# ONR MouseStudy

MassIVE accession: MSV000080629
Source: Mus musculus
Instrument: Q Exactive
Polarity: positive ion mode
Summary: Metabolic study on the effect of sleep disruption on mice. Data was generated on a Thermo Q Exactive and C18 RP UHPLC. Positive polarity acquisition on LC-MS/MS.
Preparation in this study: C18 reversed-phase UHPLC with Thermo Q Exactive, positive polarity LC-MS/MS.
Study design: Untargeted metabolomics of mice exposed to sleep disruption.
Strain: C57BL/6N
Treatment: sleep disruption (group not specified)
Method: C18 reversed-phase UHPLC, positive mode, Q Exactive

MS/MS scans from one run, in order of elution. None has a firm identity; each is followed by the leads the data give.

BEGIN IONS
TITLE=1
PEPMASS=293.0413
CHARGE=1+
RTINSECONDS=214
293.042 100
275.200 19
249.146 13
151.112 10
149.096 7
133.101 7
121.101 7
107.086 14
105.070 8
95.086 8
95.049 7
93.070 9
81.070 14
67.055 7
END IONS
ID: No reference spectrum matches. No confident formula. Fragments with one fitting formula: 107.086 C8H11+, 105.070 C8H9+, 95.086 C7H11+, 93.070 C7H9+, 81.070 C6H9+, 67.055 C5H7+.

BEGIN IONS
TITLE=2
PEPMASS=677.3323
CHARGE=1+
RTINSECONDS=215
330.130 4
272.063 14
271.060 100 C15H11O5+
263.139 10 C14H19N2O3+
240.134 5 C11H18N3O3+
231.061 4
169.097 6 C8H13N2O2+
141.102 2
136.076 3
120.081 4
86.097 3
72.081 17 C4H10N+
70.065 21 C4H8N+
END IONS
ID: Tentative composition C40H45N4O6+. This ion alone may not settle the call. (p = 0.55)

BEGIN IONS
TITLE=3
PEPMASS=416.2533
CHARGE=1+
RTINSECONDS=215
416.254 8 C23H34N3O4+ precursor
220.178 16
219.175 100 C15H23O+
203.143 3
199.091 5
198.087 63 C8H12N3O3+
180.077 6 C8H10N3O2+
167.070 2
156.077 7 C6H10N3O2+
152.082 11 C7H10N3O+
123.055 2
110.071 12 C5H8N3+
END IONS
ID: Likely formula C23H33N3O4 ([M+H]+, ion C23H34N3O4+). (p = 0.80).
Structure candidates for C23H33N3O4 [M+H]+, most likely first: CC(=O)NC(Cc1cncn1Cc1cc(C(C)(C)C)c(O)c(C(C)(C)C)c1)C(=O)O (in silico) 0.11; CC(=O)NC(Cc1cn(Cc2cc(C(C)(C)C)c(O)c(C(C)(C)C)c2)cn1)C(=O)O (in silico) 0.04; something else 0.85

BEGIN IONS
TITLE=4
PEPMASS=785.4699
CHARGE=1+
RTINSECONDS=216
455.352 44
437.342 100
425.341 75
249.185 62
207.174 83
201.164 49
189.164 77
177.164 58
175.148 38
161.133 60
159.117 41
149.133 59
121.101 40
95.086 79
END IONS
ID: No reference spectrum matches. No confident formula. Fragments with one fitting formula: 161.133 C12H17+, 159.117 C12H15+, 149.133 C11H17+, 121.101 C9H13+, 95.086 C7H11+.

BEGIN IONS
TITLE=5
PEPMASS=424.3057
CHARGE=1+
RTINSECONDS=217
424.309 5 C24H42NO5+ precursor
389.269 4 C24H37O4+
372.262 28
371.258 100 C24H35O3+
354.251 10
353.248 38 C24H33O2+
335.237 13 C24H31O+
229.160 3
211.148 3
159.117 4 C12H15+
157.101 3
145.101 3
107.086 3
95.086 5 C7H11+
END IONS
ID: Likely 3-Dehydrocholic acid, CC(CCC(=O)O)C1CCC2C3C(O)CC4CC(=O)CCC4(C)C3CC(O)C12C or a close isomer (C24H38O5, [M+NH4]+). Class: Steroids and steroid derivatives. (p = 0.88).
Structure candidates for C24H38O5 [M+NH4]+, most likely first: 3-Dehydrocholic acid, CC(CCC(=O)O)C1CCC2C3C(O)CC4CC(=O)CCC4(C)C3CC(O)C12C 0.39; something else 0.61

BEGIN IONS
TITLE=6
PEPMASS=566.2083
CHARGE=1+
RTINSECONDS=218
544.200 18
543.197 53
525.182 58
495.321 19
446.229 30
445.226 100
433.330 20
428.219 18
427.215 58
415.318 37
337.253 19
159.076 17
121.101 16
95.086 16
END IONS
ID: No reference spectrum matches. No confident formula. Fragments with one fitting formula: 159.076 C6H11N2O3+, 121.101 C9H13+, 95.086 C7H11+.

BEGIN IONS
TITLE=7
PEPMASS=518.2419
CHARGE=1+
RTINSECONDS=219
439.288 30
438.285 100 C24H40NO6+
379.212 8 C21H31O6+
278.183 6
277.179 35 C17H25O3+
249.185 4
163.075 7 C10H11O2+
148.061 6 C5H10NO4+
144.102 4 C7H14NO2+
130.050 3
123.044 40 C7H7O2+
86.032 3
85.029 74 C4H5O2+
60.081 17 C3H10N+
END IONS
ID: Likely formula C24H39NO9S ([M+H]+, ion C24H40NO9S+). (p = 0.90).
Structure candidates for C24H39NO9S [M+H]+, most likely first: C[N+](C)(C)CC(CC(=O)[O-])OC(=O)CCCCCCCCCCc1cc(O)cc(OS(=O)(=O)O)c1 (in silico) 0.16; something else 0.84

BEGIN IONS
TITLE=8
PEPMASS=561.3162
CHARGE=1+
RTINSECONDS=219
525.298 21 C30H41N2O6+
507.285 17 C30H39N2O5+
353.248 37 C24H33O2+
336.240 29
335.237 100 C24H31O+
317.227 39 C24H29+
253.158 15 C18H21O+
235.149 17 C18H19+
227.143 27 C16H19O+
209.132 20 C16H17+
199.147 14 C15H19+
157.102 14 C12H13+
95.086 14 C7H11+
74.097 13 C4H12N+
END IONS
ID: Likely formula C30H44N2O8 ([M+H]+, ion C30H45N2O8+). (p = 0.77).
Structure candidates for C30H44N2O8 [M+H]+, most likely first: CC(CCC(=O)NCC(=O)ON1C(=O)CCC1=O)C1CCC2C3C(=O)CC4CC(O)CCC4(C)C3CC(O)C12C (in silico) 0.11; something else 0.89

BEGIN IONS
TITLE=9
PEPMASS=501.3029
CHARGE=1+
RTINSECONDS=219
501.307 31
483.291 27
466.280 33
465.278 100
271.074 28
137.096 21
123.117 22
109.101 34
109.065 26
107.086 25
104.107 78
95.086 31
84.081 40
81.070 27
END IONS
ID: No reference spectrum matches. No confident formula. Losses from the precursor: H2O to 483.291. Fragments with one fitting formula: 123.117 C9H15+, 109.101 C8H13+, 109.065 C7H9O+, 107.086 C8H11+, 104.107 C5H14NO+, 95.086 C7H11+, 84.081 C5H10N+, 81.070 C6H9+.

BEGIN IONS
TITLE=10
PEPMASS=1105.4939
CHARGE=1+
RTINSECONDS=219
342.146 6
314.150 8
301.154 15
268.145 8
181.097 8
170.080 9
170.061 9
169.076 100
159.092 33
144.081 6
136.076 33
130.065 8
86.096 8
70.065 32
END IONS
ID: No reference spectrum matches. No confident formula. Fragments with one fitting formula: 159.092 C10H11N2+, 144.081 C10H10N+, 130.065 C9H8N+, 86.096 C5H12N+, 70.065 C4H8N+.

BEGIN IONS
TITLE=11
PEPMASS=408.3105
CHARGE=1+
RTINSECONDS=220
374.277 9
373.274 29 C24H37O3+
356.267 29
355.263 100 C24H35O2+
337.253 6 C24H33O+
313.216 4 C21H29O2+
241.195 5
227.179 4
213.164 9 C16H21+
199.148 4 C15H19+
159.117 7 C12H15+
145.101 5 C11H13+
107.086 5 C8H11+
81.070 4 C6H9+
END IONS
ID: Tentatively 7alpha-hydroxy-3-oxo-5beta-cholan-24-oate, CC(CCC(=O)O)C1CCC2C3C(O)CC4CC(=O)CCC4(C)C3CCC12C or a related isomer (C24H38O4, [M+NH4]+). (p = 0.69).
Structure candidates for C24H38O4 [M+NH4]+, most likely first: Apocholic acid, CC(CCC(=O)O)C1CCC2=C3CCC4CC(O)CCC4(C)C3CC(O)C21C 0.30; 7alpha-hydroxy-3-oxo-5beta-cholan-24-oate, CC(CCC(=O)O)C1CCC2C3C(O)CC4CC(=O)CCC4(C)C3CCC12C 0.12; something else 0.58

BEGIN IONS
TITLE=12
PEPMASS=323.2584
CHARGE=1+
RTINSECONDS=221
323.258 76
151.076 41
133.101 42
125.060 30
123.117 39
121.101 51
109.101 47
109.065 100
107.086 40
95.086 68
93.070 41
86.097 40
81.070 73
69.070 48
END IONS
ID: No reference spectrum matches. No confident formula. Fragments with one fitting formula: 133.101 C10H13+, 125.060 C7H9O2+, 123.117 C9H15+, 121.101 C9H13+, 109.101 C8H13+, 109.065 C7H9O+, 107.086 C8H11+, 95.086 C7H11+, 93.070 C7H9+, 86.097 C5H12N+, 81.070 C6H9+, 69.070 C5H9+.

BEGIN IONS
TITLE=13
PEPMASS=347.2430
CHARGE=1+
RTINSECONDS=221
294.214 23
293.211 100 C18H29O3+
276.204 17
275.200 70 C18H27O2+
257.190 12 C18H25O+
147.117 12 C11H15+
133.101 14 C10H13+
121.101 21 C9H13+
109.101 18 C8H13+
107.086 12 C8H11+
95.086 22 C7H11+
93.070 14 C7H9+
81.070 25 C6H9+
67.055 14 C5H7+
END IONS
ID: Likely formula C18H34O6 ([M+H]+, ion C18H35O6+). Class: Fatty Acyls. (p = 1.00).
Structure candidates for C18H34O6 [M+H]+, most likely first: Phloionic acid, O=C(O)CCCCCCCC(O)C(O)CCCCCCCC(=O)O 0.30; something else 0.70

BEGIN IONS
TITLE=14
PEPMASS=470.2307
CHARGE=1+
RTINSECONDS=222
365.189 39 C19H29N2O3S+
341.189 75 C17H29N2O3S+
339.174 54 C17H27N2O3S+
299.178 27 C15H27N2O2S+
236.147 100 C14H22NS+
234.131 24 C14H20NS+
162.022 46 C5H8NO3S+
130.050 42 C5H8NO3+
109.101 22 C8H13+
107.086 29 C8H11+
95.086 33 C7H11+
95.049 32 C6H7O+
84.081 42 C5H10N+
81.070 32 C6H9+
END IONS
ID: Tentative composition C22H36N3O6S+. (p = 0.54)

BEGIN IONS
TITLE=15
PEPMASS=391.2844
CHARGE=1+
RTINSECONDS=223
373.274 17 C24H37O3+
356.267 30
355.263 100 C24H35O2+
337.252 22 C24H33O+
309.257 16 C23H33+
213.164 13 C16H21+
161.133 11 C12H17+
159.117 13 C12H15+
149.023 13 C8H5O3+
147.117 14 C11H15+
135.117 13 C10H15+
107.086 16 C8H11+
95.086 12 C7H11+
81.070 14 C6H9+
END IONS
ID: Likely 12-Ketolithocholic acid, CC(CCC(=O)O)C1CCC2C3CCC4CC(O)CCC4(C)C3CC(=O)C12C or a close isomer (C24H38O4, [M+H]+). Class: Steroids and steroid derivatives. (p = 0.81).
Structure candidates for C24H38O4 [M+H]+, most likely first: 12-Ketolithocholic acid, CC(CCC(=O)O)C1CCC2C3CCC4CC(O)CCC4(C)C3CC(=O)C12C 0.28; CC(CCC(=O)O)C1CCC2C3CCC4CCCCC4(C)C3C(=O)C(O)C12C 0.07; 3beta-Hydroxy-11-oxo-5beta-cholan-24-oic Acid, CC(CCC(=O)O)C1CCC2C3CCC4CC(O)CCC4(C)C3C(=O)CC12C 0.04; 3a,7k-chenodeoxy-cholic-acid, CC(CCC(=O)O)C1CCC2C3C(=O)CC4CC(O)CCC4(C)C3CCC12C 0.04; 7beta-Hydroxy-12-oxo-5beta-cholan-24-oic Acid, CC(CCC(=O)O)C1CCC2C3C(O)CC4CCCCC4(C)C3CC(=O)C12C 0.04; something else 0.53

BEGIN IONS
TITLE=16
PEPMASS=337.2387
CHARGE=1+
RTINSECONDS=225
219.175 29 C15H23O+
209.132 32
149.133 26 C11H17+
135.117 56 C10H15+
123.117 23 C9H15+
121.101 26 C9H13+
109.101 28 C8H13+
109.065 33 C7H9O+
107.086 52 C8H11+
95.086 53 C7H11+
93.070 47 C7H9+
85.029 100 C4H5O2+
81.070 43 C6H9+
69.070 33 C5H9+
END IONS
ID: Tentative composition C20H33O4+. This scan alone may not settle the call. (p = 0.78)

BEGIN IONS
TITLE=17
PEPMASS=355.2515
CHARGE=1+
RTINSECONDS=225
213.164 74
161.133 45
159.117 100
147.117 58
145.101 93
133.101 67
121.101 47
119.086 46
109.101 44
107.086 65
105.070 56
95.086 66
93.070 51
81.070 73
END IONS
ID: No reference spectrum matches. Tentative formulas, best first: C19H36N2O2P+ (score 0.10, explains 96%). Fragments with one fitting formula: 161.133 C12H17+, 147.117 C11H15+, 145.101 C11H13+, 133.101 C10H13+, 121.101 C9H13+, 119.086 C9H11+, 109.101 C8H13+, 107.086 C8H11+, 105.070 C8H9+, 95.086 C7H11+, 93.070 C7H9+, 81.070 C6H9+.

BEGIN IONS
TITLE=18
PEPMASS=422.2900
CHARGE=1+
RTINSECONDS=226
405.264 15 C24H37O5+
388.256 24
387.253 79 C24H35O4+
370.246 24
369.243 87 C24H33O3+
352.235 30
351.232 100 C24H31O2+
333.221 16 C24H29O+
324.240 13
323.237 45 C23H31O+
305.226 35 C23H29+
243.138 13
195.117 11 C15H15+
159.117 10 C12H15+
END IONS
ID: Tentatively 3a-7,12-diketo-cholanic-acid, CC(CCC(=O)O)C1CCC2C3C(=O)CC4CC(O)CCC4(C)C3CC(=O)C12C or a related isomer (C24H36O5, [M+NH4]+). Class: Steroids and steroid derivatives. (p = 0.65).
Structure candidates for C24H36O5 [M+NH4]+, most likely first: 3a-7,12-diketo-cholanic-acid, CC(CCC(=O)O)C1CCC2C3C(=O)CC4CC(O)CCC4(C)C3CC(=O)C12C 0.34; 3alpha-Hydroxy-1,7-dioxo-5beta-cholan-24-oic Acid, CC(CCC(=O)O)C1CCC2C3C(=O)CC4CC(O)CC(=O)C4(C)C3CCC12C 0.05; CC(CCC(=O)O)C1CCC2C3CC(=O)C4CC(=O)CCC4(C)C3CC(O)C12C 0.03; something else 0.58

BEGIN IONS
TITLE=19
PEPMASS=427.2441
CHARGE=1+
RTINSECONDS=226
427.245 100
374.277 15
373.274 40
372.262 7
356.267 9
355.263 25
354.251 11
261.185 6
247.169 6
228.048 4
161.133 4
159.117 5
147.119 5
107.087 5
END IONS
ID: Tentative composition C24H36NaO5+. This scan alone may not settle the call.

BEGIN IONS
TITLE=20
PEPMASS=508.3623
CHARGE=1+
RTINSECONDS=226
473.345 3
472.342 9 C29H46NO4+
375.280 6
374.277 32
373.274 10 C24H37O3+
357.270 5
356.267 24
355.263 9
337.252 3
159.117 4
118.086 17 C5H12NO2+
101.079 5
101.060 7 C5H9O2+
100.076 100 C5H10NO+
END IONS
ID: Tentatively Val-CA, CC(C)C(NC(=O)CCC(C)C1CCC2C3C(O)CC4CC(O)CCC4(C)C3CC(O)C12C)C(=O)O or a related isomer (C29H49NO6, [M+H]+). Class: Steroids and steroid derivatives. (p = 0.53)

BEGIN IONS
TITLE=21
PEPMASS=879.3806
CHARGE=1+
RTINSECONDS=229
439.186 10 C24H27N2O6+
413.206 3
352.089 3
351.086 18
325.107 15
307.096 6 C19H15O4+
291.134 12 C15H19N2O4+
265.154 16 C14H21N2O3+
248.128 5 C14H18NO3+
178.058 9
177.055 100 C10H9O3+
145.028 16 C9H5O2+
115.087 4
72.081 7 C4H10N+
END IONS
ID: Tentative composition C48H55N4O12+. (p = 0.89)

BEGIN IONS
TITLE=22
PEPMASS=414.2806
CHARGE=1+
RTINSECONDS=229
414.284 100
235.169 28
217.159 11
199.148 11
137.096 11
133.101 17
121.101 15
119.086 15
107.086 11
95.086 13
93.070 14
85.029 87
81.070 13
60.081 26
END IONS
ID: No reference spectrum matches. No confident formula. Fragments with one fitting formula: 133.101 C10H13+, 121.101 C9H13+, 119.086 C9H11+, 107.086 C8H11+, 95.086 C7H11+, 93.070 C7H9+, 85.029 C4H5O2+, 81.070 C6H9+, 60.081 C3H10N+.

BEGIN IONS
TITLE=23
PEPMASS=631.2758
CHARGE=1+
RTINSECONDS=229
600.255 23
599.250 54 C33H35N4O7+
459.177 52 C23H27N2O8+
458.171 57 C26H24N3O5+
400.166 34 C24H22N3O3+
345.145 32 C18H21N2O5+
313.118 67 C17H17N2O4+
287.139 75 C16H19N2O3+
269.128 26 C16H17N2O2+
206.081 41 C11H12NO3+
204.066 92 C11H10NO3+
174.055 40 C10H8NO2+
140.071 100 C7H10NO2+
122.060 25 C7H8NO+
END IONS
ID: Tentatively C=CC1=C(C)C(=Cc2[nH]c(C3c4[nH]c(CC5NC(=O)C(C)=C5CCO)c(C)c4C(=O)C3C(=O)OC)c(CCC(=O)O)c2C)NC1=O or a related isomer (C34H38N4O8, [M+H]+). Class: Tetrapyrroles and derivatives. (p = 0.52).
Structure candidates for C34H38N4O8 [M+H]+, most likely first: C=CC1=C(C)C(=Cc2[nH]c(C3c4[nH]c(CC5NC(=O)C(C)=C5CCO)c(C)c4C(=O)C3C(=O)OC)c(CCC(=O)O)c2C)NC1=O 0.34; C=CC1=C(C)C(c2[nH]c(C3c4[nH]c(Cc5[nH]c(C=O)c(C)c5CCO)c(C)c4C(=O)C3C(=O)OC)c(CCC(=O)O)c2C)NC1=O 0.03; something else 0.63

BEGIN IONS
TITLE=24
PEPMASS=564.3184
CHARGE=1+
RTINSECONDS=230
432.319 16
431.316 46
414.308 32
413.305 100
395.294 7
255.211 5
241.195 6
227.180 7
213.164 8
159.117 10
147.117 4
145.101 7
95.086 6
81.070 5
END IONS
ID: Likely formula C27H46O9S ([M+NH4]+, ion C27H50NO9S+).

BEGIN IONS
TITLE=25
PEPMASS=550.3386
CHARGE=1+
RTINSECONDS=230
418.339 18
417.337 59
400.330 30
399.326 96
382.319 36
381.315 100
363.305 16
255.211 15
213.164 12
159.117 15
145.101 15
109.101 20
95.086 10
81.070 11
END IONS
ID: Likely formula C27H48O8S ([M+NH4]+, ion C27H52NO8S+).

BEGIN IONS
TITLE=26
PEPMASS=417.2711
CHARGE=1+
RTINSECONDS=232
417.273 100 C22H38N2NaO4+ precursor
399.326 10
381.316 7
231.124 7
230.121 33
187.079 6
161.133 8 C12H17+
132.011 10
125.096 6 C8H13O+
122.027 11
109.101 11 C8H13+
107.086 8 C8H11+
95.086 10 C7H11+
81.070 10 C6H9+
END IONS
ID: Likely formula C22H38N2O4 ([M+Na]+, ion C22H38N2NaO4+). This ion alone may not settle the call. (p = 0.77)

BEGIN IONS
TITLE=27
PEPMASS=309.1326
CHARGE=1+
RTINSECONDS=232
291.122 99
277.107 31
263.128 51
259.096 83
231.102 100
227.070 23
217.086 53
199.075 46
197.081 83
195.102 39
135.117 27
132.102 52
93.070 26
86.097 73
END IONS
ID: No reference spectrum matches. No confident formula. Losses from the precursor: H2O to 291.122, CH4O to 277.107, CH2O2 to 263.128. Fragments with one fitting formula: 135.117 C10H15+, 93.070 C7H9+, 86.097 C5H12N+.

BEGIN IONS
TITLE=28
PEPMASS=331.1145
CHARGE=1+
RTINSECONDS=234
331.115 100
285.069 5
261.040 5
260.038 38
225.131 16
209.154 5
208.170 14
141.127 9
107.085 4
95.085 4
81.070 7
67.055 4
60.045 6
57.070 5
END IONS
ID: Composition C16H20NaO6+; not identified further. This ion alone may not settle the call.

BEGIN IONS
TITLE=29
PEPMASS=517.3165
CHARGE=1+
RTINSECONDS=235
517.310 36
464.283 92
221.154 70 C14H21O2+
193.159 40 C13H21O+
175.148 100 C13H19+
173.133 61 C13H17+
159.117 35 C12H15+
147.117 40 C11H15+
145.101 39 C11H13+
133.101 35 C10H13+
126.022 48
121.101 35 C9H13+
119.085 45 C9H11+
95.086 39 C7H11+
END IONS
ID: Likely formula C30H44O7 ([M+H]+, ion C30H45O7+). Class: Prenol lipids. (p = 0.84)
